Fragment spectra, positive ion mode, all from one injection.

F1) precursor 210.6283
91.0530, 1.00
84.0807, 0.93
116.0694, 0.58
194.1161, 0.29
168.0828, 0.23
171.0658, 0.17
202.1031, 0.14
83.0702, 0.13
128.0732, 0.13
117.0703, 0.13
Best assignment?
No confident formula. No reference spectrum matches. tR 155 s.

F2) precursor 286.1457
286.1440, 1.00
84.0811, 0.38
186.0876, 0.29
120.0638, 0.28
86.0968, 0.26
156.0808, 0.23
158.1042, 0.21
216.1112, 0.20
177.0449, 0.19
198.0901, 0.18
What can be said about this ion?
Fragments with one fitting formula: 156.0808 C11H10N+, 86.0968 C5H12N+, 84.0811 C5H10N+. Commonly read as 86.0968 (leucine or isoleucine immonium), 84.0811 (lysine or pipecolate immonium), though other structures fit. No confident formula. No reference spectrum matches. tR 136 s.

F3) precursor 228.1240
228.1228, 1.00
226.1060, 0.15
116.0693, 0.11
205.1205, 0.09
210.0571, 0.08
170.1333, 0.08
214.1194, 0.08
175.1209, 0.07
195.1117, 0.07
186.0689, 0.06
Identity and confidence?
Ion formula C11H18NO4+; adduct and structure open. This scan alone may not settle the call. tR 41 s.

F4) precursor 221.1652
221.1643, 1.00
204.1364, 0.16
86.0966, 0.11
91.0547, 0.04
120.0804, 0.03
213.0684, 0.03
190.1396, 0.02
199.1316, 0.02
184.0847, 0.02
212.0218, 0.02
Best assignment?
Ion formula C13H21N2O+; adduct and structure open. This scan alone may not settle the call. tR 105 s.

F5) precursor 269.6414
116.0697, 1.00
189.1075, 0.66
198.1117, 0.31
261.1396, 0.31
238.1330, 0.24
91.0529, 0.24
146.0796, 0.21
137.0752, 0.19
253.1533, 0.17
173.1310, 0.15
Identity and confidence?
No confident formula. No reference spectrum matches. tR 133 s.

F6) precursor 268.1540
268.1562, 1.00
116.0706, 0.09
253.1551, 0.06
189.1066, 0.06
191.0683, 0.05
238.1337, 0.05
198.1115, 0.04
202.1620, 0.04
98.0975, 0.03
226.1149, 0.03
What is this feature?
Fragments with one fitting formula: 116.0706 C5H10NO2+. No confident formula. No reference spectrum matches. tR 127 s.

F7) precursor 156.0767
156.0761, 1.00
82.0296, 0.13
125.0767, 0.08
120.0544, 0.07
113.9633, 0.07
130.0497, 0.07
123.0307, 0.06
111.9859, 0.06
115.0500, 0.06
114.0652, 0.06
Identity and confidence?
Best ion formula, uncertain: C6H10N3O2+. This scan alone may not settle the call. tR 45 s.

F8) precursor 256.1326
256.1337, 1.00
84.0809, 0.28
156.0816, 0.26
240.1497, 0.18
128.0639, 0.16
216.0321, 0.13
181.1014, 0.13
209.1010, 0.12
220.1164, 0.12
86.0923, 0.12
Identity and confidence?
Precursor loses C2H5NO2 to 181.1014. Fragments with one fitting formula: 84.0809 C5H10N+. Commonly read as 84.0809 (lysine or pipecolate immonium), though other structures fit. No confident formula. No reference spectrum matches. tR 143 s.

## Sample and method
Source: Homo sapiens
Acquired on: maXis
Method: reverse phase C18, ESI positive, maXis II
Clinical group: liver cirrhosis
Material: feces
Extract: methanol-water (1:1)
Project: twin study
Repository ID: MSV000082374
